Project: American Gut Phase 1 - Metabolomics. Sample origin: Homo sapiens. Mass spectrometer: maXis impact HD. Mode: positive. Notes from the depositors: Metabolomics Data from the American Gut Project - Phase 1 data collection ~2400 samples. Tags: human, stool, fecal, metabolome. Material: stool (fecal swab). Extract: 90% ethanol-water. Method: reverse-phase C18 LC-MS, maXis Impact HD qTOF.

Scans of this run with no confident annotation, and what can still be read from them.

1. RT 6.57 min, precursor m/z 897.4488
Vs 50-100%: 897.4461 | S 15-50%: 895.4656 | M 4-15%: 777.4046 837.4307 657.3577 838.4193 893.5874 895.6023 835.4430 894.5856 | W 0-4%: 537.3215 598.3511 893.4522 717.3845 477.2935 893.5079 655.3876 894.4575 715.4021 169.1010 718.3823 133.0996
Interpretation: Ion formula probably C43H70NaO18+. A better scan would help confirm this.

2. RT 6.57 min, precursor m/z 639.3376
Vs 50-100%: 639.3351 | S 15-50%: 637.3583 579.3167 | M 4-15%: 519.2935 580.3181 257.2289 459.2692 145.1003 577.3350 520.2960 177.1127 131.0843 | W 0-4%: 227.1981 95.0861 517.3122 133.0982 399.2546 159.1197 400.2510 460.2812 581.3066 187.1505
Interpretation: Ion formula probably C31H52NaO12+. A better scan would help confirm this.
Fragment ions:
  95.0861: C7H11+
  131.0843: C10H11+
  145.1003: C11H13+
  177.1127: C8H17O4+
  459.2692: C25H40NaO6+
  460.2812: C25H41NaO6+•
  577.3350: C30H50NaO9+ (loss of CH2O3)
  579.3167: C31H47O10+ (loss of H5NaO2)
  639.3351: C31H52NaO12+ (precursor)

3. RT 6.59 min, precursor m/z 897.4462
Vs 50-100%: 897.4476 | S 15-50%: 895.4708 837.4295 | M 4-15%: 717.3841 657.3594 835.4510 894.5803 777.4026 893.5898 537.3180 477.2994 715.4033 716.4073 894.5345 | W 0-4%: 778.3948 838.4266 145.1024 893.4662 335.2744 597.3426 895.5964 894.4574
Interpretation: Ion formula probably C43H70NaO18+. A better scan would help confirm this.
Fragment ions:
  335.2744: C25H35+
  537.3180: C31H46NaO6+
  597.3426: C26H54NaO13+
  657.3594: C35H54NaO10+
  837.4295: C43H65O16+ (loss of H5NaO2)
  838.4266: C41H67NaO16+•
  897.4476: C43H70NaO18+ (precursor)

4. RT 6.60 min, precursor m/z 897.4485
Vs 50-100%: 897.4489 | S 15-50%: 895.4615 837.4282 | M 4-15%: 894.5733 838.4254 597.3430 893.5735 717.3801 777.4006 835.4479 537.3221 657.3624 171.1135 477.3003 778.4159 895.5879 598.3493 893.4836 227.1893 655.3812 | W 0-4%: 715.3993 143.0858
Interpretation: Ion formula probably C43H70NaO18+. A better scan would help confirm this.
Fragment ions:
  143.0858: C11H11+
  537.3221: C24H50NaO11+
  597.3430: C26H54NaO13+
  655.3812: C36H56NaO9+
  717.3801: C37H58NaO12+
  778.4159: C41H62O14+•
  835.4479: C42H68NaO15+ (loss of CH2O3)
  837.4282: C43H65O16+ (loss of H5NaO2)
  838.4254: C41H67NaO16+•
  897.4489: C43H70NaO18+ (precursor)

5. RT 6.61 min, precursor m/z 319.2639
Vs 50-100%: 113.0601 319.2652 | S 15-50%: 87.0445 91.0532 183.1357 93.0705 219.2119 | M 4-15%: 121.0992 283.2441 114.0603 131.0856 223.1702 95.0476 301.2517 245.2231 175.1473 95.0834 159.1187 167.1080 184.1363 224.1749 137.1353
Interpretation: Ranked ion formulas (unconfirmed): C21H35O2+ (score 0.93, explains 49%). If right, neutral C21H34O2, [M+H]+. Assuming C21H35O2+: fragment formulas: 301.2517 C21H33O+, 223.1702 C14H23O2+, 175.1473 C13H19+, 131.0856 C10H11+, 113.0601 C6H9O2+, 93.0705 C7H9+, 91.0532 C7H7+, 87.0445 C4H7O2+.

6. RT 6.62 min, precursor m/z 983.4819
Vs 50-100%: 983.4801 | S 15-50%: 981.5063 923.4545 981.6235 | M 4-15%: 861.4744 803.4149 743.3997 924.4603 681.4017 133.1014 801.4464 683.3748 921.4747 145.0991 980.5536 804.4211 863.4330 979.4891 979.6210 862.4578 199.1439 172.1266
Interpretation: Ion formula probably C47H76NaO20+.
Fragment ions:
  133.1014: C10H13+
  683.3748: C37H56NaO10+
  803.4149: C41H64NaO14+
  862.4578: C42H70O18+•
  863.4330: C43H68NaO16+
  921.4747: C46H74NaO17+ (loss of CH2O3)
  923.4545: C45H72NaO18+ (loss of C2H4O2)
  983.4801: C47H76NaO20+ (precursor)

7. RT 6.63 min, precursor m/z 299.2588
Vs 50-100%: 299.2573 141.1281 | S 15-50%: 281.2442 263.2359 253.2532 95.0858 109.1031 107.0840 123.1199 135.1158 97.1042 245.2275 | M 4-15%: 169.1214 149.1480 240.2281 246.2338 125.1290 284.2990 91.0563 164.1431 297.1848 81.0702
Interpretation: Composition C18H35O3+; not identified further.

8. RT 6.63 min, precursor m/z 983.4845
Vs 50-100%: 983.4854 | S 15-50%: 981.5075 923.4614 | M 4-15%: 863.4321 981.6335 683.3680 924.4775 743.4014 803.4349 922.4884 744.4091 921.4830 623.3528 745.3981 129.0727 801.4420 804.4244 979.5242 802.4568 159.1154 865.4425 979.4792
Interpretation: Ion formula probably C47H76NaO20+. A better scan would help confirm this.
Fragment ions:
  623.3528: C35H52NaO8+
  683.3680: C28H59O18+
  804.4244: C41H65NaO14+•
  921.4830: C46H74NaO17+ (loss of CH2O3)
  922.4884: C46H75NaO17+•
  983.4854: C47H76NaO20+ (precursor)

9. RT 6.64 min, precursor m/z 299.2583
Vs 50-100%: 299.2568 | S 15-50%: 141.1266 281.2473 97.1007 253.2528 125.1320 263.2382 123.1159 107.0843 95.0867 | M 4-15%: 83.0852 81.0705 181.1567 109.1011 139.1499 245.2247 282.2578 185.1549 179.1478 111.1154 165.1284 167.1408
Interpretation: Ion C18H35O3+, likely [M+H]+ of C18H34O3; structure open.
Fragment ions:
  81.0705: C6H9+
  83.0852: C6H11+
  97.1007: C7H13+
  109.1011: C8H13+
  123.1159: C9H15+
  125.1320: C9H17+
  141.1266: C9H17O+
  245.2247: C18H29+ (loss of 3 H2O)
  253.2528: C17H33O+ (loss of CH2O2)
  281.2473: C18H33O2+ (loss of H2O)
  299.2568: C18H35O3+ (precursor)
Possible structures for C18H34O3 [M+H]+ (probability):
  10-Oxooctadecanoic acid, CCCCCCCCC(=O)CCCCCCCCC(=O)O (26%)
  FA 18:1+1O, CCCCCCCCC1OC1CCCCCCCC(=O)O (5%)
  none of these (69%)

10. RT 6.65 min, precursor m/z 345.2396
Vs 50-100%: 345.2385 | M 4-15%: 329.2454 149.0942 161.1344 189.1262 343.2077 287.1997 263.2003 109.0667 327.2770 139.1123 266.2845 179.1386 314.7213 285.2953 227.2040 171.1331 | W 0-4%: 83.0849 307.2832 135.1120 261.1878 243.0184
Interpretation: Ion formula probably C20H34NaO3+. This ion alone may not settle the call.

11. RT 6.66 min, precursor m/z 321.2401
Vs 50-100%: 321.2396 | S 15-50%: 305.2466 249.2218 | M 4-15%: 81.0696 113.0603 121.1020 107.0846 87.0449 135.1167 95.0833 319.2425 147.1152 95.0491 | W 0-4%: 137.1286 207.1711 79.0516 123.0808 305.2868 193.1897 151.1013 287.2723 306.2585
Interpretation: Ion formula probably C18H34NaO3+. A better scan would help confirm this.
Fragment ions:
  81.0696: C6H9+
  95.0491: C6H7O+
  107.0846: C8H11+
  113.0603: C6H9O2+
  123.0808: C8H11O+
  135.1167: C10H15+
  207.1711: C12H24NaO+
  249.2218: C17H29O+ (loss of CH5NaO2)
  321.2396: C18H34NaO3+ (precursor)
Possible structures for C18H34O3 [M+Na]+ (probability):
  FA 18:1+1O, CCCCCCCCC1OC1CCCCCCCC(=O)O (10%)
  methyl 2-tetradecyloxirane-2-carboxylate, CCCCCCCCCCCCCCC1(C(=O)OC)CO1 (5%)
  none of these (85%)

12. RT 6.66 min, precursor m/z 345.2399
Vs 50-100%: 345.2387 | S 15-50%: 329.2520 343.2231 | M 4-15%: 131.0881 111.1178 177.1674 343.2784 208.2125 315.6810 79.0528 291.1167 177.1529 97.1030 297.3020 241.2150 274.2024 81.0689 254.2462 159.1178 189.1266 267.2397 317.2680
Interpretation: Composition C20H34NaO3+; not identified further. This ion alone may not settle the call.

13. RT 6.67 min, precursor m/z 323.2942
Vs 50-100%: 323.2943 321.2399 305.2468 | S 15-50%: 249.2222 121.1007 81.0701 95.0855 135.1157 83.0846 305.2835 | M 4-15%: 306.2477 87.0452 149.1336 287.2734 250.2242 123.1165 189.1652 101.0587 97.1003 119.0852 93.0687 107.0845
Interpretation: Composition C21H39O2+; not identified further. A better scan would help confirm this.

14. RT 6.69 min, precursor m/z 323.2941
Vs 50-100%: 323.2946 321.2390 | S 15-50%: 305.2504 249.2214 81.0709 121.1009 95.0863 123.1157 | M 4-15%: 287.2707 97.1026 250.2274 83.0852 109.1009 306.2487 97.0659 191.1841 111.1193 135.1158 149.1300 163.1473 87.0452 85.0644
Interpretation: Composition C21H39O2+; not identified further. A better scan would help confirm this.

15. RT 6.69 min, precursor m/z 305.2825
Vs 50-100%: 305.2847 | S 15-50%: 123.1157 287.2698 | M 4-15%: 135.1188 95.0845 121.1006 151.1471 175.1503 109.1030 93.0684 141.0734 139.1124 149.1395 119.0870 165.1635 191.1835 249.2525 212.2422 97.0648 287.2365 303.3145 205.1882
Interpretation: Ion formula probably C21H37O+.

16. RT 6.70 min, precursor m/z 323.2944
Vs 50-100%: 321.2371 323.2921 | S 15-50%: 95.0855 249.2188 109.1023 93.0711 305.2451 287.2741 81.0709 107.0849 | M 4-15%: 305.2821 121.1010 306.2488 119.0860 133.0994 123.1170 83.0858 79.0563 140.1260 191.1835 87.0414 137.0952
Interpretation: Composition C21H39O2+; not identified further.

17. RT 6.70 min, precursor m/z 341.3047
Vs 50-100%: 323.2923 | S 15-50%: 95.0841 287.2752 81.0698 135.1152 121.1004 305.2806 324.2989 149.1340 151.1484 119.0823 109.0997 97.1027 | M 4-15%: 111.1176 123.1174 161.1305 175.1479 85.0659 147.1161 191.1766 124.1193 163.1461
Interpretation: Composition C21H41O3+; not identified further. A better scan would help confirm this.

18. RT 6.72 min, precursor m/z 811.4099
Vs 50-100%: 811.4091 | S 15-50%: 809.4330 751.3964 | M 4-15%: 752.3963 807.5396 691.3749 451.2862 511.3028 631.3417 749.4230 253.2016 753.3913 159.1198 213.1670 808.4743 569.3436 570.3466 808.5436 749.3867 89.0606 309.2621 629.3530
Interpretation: Ion formula probably C41H63O16+. A better scan would help confirm this.

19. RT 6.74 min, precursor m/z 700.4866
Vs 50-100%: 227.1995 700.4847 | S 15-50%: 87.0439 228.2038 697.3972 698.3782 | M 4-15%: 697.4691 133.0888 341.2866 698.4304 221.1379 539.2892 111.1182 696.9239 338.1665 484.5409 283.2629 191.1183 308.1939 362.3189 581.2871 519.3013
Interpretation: Tentatively CCCCCCCCCCCC(=O)OCCOCCOCCOCCOCCOCCOCCOCCOCCOCCOC(C)=O or a related isomer (C34H66O13, [M+NH4]+). A better scan would help confirm this.
Fragment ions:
  87.0439: C4H7O2+
  221.1379: C10H21O5+
  227.1995: C14H27O2+
  283.2629: C18H35O2+
  519.3013: C22H47O13+
  700.4847: C34H70NO13+ (precursor)
Possible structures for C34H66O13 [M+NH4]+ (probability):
  CCCCCCCCCCCC(=O)OCCOCCOCCOCCOCCOCCOCCOCCOCCOCCOC(C)=O (69%)
  CCCCCCCCCCCC(=O)OCCOCCOCCOCCOCCOCCOCCOCCOCCOCCC(=O)OC (3%)
  none of these (28%)

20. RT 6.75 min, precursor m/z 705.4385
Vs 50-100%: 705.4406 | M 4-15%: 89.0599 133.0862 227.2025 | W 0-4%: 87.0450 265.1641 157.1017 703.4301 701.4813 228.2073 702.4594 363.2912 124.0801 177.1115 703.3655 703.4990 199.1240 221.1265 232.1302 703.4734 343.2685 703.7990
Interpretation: Composition C34H66NaO13+; not identified further. A better scan would help confirm this.

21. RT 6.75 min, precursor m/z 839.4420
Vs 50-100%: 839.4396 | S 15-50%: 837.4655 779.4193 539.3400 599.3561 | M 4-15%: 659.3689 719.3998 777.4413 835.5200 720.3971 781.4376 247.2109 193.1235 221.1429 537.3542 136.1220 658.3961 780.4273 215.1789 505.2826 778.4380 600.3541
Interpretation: Ion formula probably C41H68NaO16+. A better scan would help confirm this.
Fragment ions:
  215.1789: C16H23+
  505.2826: C21H45O13+
  537.3542: C32H50NaO5+
  539.3400: C26H51O11+
  599.3561: C33H52NaO8+
  777.4413: C40H66NaO13+ (loss of CH2O3)
  839.4396: C41H68NaO16+ (precursor)

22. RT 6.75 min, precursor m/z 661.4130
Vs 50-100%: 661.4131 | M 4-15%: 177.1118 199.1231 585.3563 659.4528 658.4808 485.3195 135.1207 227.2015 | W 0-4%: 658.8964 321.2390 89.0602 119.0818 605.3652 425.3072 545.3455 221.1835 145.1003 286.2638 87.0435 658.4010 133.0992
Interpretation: Ion formula probably C34H61O12+. A better scan would help confirm this.
